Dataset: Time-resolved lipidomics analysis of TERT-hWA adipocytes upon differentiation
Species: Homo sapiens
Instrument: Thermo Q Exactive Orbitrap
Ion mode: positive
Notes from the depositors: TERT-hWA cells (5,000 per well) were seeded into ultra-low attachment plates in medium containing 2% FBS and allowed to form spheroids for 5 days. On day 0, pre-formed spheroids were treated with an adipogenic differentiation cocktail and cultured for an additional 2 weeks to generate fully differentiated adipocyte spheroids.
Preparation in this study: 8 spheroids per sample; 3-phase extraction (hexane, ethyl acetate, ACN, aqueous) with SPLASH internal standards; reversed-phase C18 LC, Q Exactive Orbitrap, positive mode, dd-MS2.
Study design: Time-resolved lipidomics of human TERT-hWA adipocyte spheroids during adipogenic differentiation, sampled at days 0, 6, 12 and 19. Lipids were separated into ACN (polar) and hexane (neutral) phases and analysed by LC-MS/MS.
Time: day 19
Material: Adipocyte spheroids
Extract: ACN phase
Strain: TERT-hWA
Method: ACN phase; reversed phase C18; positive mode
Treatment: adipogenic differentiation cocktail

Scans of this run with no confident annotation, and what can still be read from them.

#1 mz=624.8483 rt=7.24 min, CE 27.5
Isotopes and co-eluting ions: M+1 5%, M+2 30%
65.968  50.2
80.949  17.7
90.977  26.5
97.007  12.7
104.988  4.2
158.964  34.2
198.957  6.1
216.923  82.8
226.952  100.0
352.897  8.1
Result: Reads as inorganic or metal-containing ion. Estimated probability 0.80.

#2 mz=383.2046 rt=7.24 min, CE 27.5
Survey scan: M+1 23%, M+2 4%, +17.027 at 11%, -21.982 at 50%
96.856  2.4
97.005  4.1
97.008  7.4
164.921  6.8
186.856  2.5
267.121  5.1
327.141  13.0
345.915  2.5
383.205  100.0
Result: Composition C18H32NaO7+; not identified further. A better scan would help confirm this.

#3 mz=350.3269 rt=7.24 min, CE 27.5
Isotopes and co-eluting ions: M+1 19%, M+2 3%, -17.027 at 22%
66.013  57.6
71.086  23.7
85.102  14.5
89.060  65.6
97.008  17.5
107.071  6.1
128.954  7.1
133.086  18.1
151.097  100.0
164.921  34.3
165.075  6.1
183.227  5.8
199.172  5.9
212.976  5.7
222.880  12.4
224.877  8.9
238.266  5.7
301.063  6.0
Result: Ion C19H44NO4+, likely [M+NH4]+ of C19H40O4; structure open. Likely class: Organooxygen compounds. Estimated probability 0.89.
Structure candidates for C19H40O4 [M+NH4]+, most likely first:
0.49 2-[2-(2-tridecoxyethoxy)ethoxy]ethanol, CCCCCCCCCCCCCOCCOCCOCCO
0.05 2-[2-(2-tridecan-2-yloxyethoxy)ethoxy]ethanol, CCCCCCCCCCCC(C)OCCOCCOCCO
0.46 not listed
Peak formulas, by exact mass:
71.086: C5H11+
85.102: C6H13+
107.071: C4H11O3+
151.097: C6H15O4+

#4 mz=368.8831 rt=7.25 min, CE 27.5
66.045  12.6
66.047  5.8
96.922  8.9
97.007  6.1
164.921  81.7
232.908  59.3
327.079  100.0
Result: Reads as inorganic or metal-containing ion. Estimated probability 0.80. The spectrum may be mixed.

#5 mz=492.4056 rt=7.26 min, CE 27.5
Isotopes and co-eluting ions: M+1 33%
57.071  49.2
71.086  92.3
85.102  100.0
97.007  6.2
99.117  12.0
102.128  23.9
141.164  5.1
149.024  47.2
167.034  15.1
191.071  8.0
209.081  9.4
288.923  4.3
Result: Best ion formula, uncertain: C30H54NO4+. Likely class: Benzene and substituted derivatives. Estimated probability 0.72.
Peak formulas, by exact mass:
57.071: C4H9+
71.086: C5H11+
85.102: C6H13+
99.117: C7H15+
141.164: C10H21+
149.024: C8H5O3+
167.034: C8H7O4+
191.071: C11H11O3+
209.081: C11H13O4+

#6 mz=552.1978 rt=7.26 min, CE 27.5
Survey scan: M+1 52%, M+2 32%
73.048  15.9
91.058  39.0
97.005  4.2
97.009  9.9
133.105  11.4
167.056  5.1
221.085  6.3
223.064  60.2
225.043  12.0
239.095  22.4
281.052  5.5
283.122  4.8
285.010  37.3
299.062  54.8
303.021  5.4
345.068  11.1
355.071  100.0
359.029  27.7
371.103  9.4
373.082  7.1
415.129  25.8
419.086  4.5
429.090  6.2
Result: Reads as siloxane background ion. Estimated probability 0.95.

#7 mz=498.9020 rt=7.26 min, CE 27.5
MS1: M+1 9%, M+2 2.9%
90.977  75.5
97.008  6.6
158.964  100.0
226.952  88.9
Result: Probably not a sample metabolite as such: salt cluster ion, C7H3O10F6Na6+. Estimated probability 0.96.

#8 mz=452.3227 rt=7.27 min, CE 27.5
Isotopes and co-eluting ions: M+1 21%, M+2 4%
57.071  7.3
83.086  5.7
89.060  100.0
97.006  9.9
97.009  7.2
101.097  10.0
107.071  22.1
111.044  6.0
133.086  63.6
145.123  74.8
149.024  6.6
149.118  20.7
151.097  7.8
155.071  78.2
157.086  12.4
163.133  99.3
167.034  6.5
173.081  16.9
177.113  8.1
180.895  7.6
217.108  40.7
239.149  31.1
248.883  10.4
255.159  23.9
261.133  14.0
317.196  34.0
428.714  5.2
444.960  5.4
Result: [M+NH4]+ of C22H42O8, probably Bis[2-(2-butoxyethoxy)ethyl] hexandioate, CCCCOCCOCCOC(=O)CCCCC(=O)OCCOCCOCCCC. Estimated probability 0.71.
Structure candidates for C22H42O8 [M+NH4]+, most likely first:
0.71 Bis[2-(2-butoxyethoxy)ethyl] hexandioate, CCCCOCCOCCOC(=O)CCCCC(=O)OCCOCCOCCCC
0.29 not listed
Peak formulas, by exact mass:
57.071: C4H9+ (piece *CCCC)
83.086: C6H11+
89.060: C4H9O2+
101.097: C6H13O+ (piece *CCOCCCC)
107.071: C4H11O3+
111.044: C6H7O2+
133.086: C6H13O3+
145.123: C8H17O2+ (piece *CCOCCOCCCC)
149.024: C8H5O3+
149.118: C7H17O3+
151.097: C6H15O4+
155.071: C8H11O3+
157.086: C8H13O3+
163.133: C8H19O3+ (piece *OCCOCCOCCCC)
167.034: C8H7O4+
173.081: C8H13O4+
177.113: C8H17O4+
217.108: C10H17O5+
239.149: C10H23O6+

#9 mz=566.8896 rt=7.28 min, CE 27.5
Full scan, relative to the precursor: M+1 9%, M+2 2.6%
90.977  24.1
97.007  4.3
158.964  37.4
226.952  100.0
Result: Reads as inorganic or metal-containing ion. Estimated probability 0.80.

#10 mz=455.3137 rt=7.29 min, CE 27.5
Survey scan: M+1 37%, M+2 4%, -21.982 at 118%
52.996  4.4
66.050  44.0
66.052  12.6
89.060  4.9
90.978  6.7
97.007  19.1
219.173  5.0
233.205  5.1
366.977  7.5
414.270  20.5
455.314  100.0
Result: Composition C27H44NaO4+; not identified further. A better scan would help confirm this.

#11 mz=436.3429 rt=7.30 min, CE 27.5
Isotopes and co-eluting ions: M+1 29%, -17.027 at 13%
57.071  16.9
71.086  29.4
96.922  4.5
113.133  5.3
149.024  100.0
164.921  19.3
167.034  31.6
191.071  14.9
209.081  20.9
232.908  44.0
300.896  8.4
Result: Tentatively Diisononyl phthalate, CC(C)CCCCCCOC(=O)c1ccccc1C(=O)OCCCCCCC(C)C or a related isomer (C26H42O4, [M+NH4]+). Likely class: Benzene and substituted derivatives. Estimated probability 0.68.
Structure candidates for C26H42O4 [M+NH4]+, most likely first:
0.27 Diisononyl phthalate, CC(C)CCCCCCOC(=O)c1ccccc1C(=O)OCCCCCCC(C)C
0.03 3-O-pentadecyl 1-O-propyl benzene-1,3-dicarboxylate, CCCCCCCCCCCCCCCOC(=O)c1cccc(C(=O)OCCC)c1
0.03 Dinonyl phthalate, CCCCCCCCCOC(=O)c1ccccc1C(=O)OCCCCCCCCC
0.03 Octyl decyl phthalate, CCCCCCCCCCOC(=O)c1ccccc1C(=O)OCCCCCCCC
0.64 not listed
Peak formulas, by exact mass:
57.071: C4H9+
71.086: C5H11+
113.133: C8H17+
149.024: C8H5O3+
167.034: C8H7O4+
191.071: C11H11O3+
209.081: C11H13O4+

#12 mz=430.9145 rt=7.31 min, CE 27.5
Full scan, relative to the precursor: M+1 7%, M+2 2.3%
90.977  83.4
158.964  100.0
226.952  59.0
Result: Probably not a sample metabolite as such: salt cluster ion, C6H6O12Na7+. Estimated probability 0.84.

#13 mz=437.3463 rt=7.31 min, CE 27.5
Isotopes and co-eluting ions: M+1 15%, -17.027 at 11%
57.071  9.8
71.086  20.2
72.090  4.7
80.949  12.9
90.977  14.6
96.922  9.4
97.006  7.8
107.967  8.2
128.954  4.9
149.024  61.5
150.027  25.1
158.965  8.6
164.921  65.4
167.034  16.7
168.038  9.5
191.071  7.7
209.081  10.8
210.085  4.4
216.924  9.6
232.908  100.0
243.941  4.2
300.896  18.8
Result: Composition C26H46NO4+; not identified further. The selected precursor is its M+1 isotope peak.

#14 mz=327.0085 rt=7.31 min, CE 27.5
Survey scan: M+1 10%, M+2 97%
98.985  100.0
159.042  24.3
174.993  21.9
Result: Best ion formula, uncertain: C9H19Cl3O4P+.

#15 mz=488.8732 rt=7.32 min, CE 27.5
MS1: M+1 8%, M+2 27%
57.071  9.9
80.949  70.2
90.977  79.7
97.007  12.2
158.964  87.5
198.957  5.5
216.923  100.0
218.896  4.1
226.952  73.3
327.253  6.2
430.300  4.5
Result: Reads as inorganic or metal-containing ion. Estimated probability 0.80.

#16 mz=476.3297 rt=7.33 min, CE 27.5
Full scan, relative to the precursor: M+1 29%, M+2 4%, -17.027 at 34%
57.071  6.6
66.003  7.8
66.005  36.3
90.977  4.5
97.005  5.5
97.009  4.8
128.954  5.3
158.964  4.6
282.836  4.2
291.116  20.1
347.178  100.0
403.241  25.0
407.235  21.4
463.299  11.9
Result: Tentatively bis(2,4-ditert-butylphenyl) hydrogen phosphite, CC(C)(C)c1ccc(OP(O)Oc2ccc(C(C)(C)C)cc2C(C)(C)C)c(C(C)(C)C)c1 (C28H43O3P, [M+NH4]+). Likely class: Benzene and substituted derivatives. Estimated probability 0.54.
Structure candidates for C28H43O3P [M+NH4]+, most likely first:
0.54 bis(2,4-ditert-butylphenyl) hydrogen phosphite, CC(C)(C)c1ccc(OP(O)Oc2ccc(C(C)(C)C)cc2C(C)(C)C)c(C(C)(C)C)c1
0.46 not listed
Peak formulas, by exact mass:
57.071: C4H9+
97.005: CH6O3P+
291.116: C16H20O3P+
347.178: C20H28O3P+
403.241: C24H36O3P+

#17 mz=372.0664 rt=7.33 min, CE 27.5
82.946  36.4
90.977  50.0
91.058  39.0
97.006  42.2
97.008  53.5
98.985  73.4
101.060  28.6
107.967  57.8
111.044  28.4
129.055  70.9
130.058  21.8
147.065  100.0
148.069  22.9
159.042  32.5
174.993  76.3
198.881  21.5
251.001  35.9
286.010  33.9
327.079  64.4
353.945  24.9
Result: Fragments with one fitting formula: 147.065 C6H11O4+, 129.055 C6H9O3+, 111.044 C6H7O2+, 101.060 C5H9O2+. Formula: undetermined. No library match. The spectrum may be mixed.

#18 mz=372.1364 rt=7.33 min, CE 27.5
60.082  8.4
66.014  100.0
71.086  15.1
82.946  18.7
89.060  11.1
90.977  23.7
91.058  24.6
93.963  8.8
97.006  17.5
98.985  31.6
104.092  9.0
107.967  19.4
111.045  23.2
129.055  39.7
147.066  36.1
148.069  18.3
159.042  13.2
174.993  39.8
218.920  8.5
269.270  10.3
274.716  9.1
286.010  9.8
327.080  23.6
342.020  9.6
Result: Fragments with one fitting formula: 147.066 C6H11O4+, 129.055 C6H9O3+, 111.045 C6H7O2+, 89.060 C4H9O2+. Formula: undetermined. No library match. The spectrum may be mixed.

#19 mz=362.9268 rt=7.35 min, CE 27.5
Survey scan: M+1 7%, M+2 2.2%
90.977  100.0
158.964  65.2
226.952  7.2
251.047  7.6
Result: Probably not a sample metabolite as such: salt cluster ion, C5H5O10Na6+. Estimated probability 0.94.
